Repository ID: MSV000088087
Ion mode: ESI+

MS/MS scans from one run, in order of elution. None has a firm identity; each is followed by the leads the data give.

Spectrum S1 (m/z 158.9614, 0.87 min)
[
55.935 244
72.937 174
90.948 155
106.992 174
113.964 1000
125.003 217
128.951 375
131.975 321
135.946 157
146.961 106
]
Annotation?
Reads as inorganic or metal-containing ion.

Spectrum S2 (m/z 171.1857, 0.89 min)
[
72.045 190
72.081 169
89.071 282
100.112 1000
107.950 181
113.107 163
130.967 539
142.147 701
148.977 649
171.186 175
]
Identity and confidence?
Likely formula C10H22N2 ([M+H]+, ion C10H23N2+).

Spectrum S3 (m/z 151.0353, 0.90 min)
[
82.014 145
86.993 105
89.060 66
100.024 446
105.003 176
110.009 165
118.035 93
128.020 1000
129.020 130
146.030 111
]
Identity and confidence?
Likely magnesium adduct ion: MgC5H7N2O2+.

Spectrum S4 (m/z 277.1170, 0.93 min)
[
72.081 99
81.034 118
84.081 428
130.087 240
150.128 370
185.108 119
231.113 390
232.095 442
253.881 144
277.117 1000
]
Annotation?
Best ion formula, uncertain: C12H18N2NaO4+. This scan alone may not settle the call.
Peak formulas, by exact mass: 277.117 C12H18N2NaO4+ (precursor); 232.095 C11H15NNaO3+; 185.108 C12H13N2+; 150.128 C10H16N+; 130.087 C6H12NO2+; 84.081 C5H10N+; 81.034 C5H5O+; 72.081 C4H10N+

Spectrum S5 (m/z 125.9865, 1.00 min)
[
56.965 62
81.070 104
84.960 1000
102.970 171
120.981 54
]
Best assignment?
Likely calcium adduct ion: CaC3H4NO2+.

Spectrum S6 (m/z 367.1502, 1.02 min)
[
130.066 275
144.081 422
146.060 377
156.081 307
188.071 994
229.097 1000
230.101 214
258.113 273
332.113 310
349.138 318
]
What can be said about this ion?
Likely 1-beta-D-Glucopyranosyl-L-tryptophan, NC(Cc1cn(C2OC(CO)C(O)C(O)C2O)c2ccccc12)C(=O)O or a close isomer (C17H22N2O7, [M+H]+).
Peak formulas, by exact mass: 332.113 C17H18NO6+; 258.113 C15H16NO3+; 229.097 C13H13N2O2+; 188.071 C11H10NO2+; 156.081 C11H10N+; 146.060 C9H8NO+; 144.081 C10H10N+; 130.066 C9H8N+
Chance of each structure for C17H22N2O7 [M+H]+: Tryptophan 2-C-mannoside, NC(Cc1c(C2OC(CO)C(O)C(O)C2O)[nH]c2ccccc12)C(=O)O: 0.30; 1-beta-D-Glucopyranosyl-L-tryptophan, NC(Cc1cn(C2OC(CO)C(O)C(O)C2O)c2ccccc12)C(=O)O: 0.22; O=C(O)C1Cc2c([nH]c3ccccc23)C(C(O)C(O)C(O)C(O)CO)N1: 0.03; not listed: 0.45

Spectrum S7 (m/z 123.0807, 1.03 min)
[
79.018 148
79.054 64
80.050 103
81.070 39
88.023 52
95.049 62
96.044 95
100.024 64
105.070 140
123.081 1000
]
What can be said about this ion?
Ion formula C8H11O+; adduct and structure open. Possibly formed in the source.

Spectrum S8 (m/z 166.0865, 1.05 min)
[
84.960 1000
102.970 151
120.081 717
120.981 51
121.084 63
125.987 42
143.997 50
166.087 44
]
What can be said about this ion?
Likely Phenylalanine, NC(Cc1ccccc1)C(=O)O (C9H11NO2, [M+H]+). Much of the strong signal is not assigned to this ion.

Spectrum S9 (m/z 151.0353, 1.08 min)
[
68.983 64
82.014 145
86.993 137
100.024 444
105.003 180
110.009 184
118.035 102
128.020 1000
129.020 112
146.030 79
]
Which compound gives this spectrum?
Likely magnesium adduct ion: MgC5H7N2O2+.

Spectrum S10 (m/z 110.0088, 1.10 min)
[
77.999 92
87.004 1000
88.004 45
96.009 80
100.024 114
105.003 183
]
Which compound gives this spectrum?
Likely magnesium adduct ion: MgC3H4NO2+.

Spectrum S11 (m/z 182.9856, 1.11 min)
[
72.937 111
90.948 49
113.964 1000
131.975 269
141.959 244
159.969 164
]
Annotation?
Reads as inorganic or metal-containing ion.

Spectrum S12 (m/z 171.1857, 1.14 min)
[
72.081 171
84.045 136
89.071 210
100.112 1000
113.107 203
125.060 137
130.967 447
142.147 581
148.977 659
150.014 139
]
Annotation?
Ion formula C10H23N2+; adduct and structure open. This scan alone may not settle the call. Much of the strong signal is not assigned to this ion.

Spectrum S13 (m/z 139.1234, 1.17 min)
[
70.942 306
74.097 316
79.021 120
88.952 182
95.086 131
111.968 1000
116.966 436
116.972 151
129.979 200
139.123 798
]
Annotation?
Best ion formula, uncertain: C8H15N2+. The call may need more than this one scan. Much of the strong signal is not assigned to this ion.

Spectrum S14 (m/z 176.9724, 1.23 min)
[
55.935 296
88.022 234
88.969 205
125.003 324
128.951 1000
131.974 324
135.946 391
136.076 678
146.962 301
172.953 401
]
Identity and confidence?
Reads as inorganic or metal-containing ion.

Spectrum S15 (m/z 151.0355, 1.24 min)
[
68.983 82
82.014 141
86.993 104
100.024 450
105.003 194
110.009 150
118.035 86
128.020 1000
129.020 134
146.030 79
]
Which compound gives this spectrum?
Likely magnesium adduct ion: MgC5H7N2O2+.
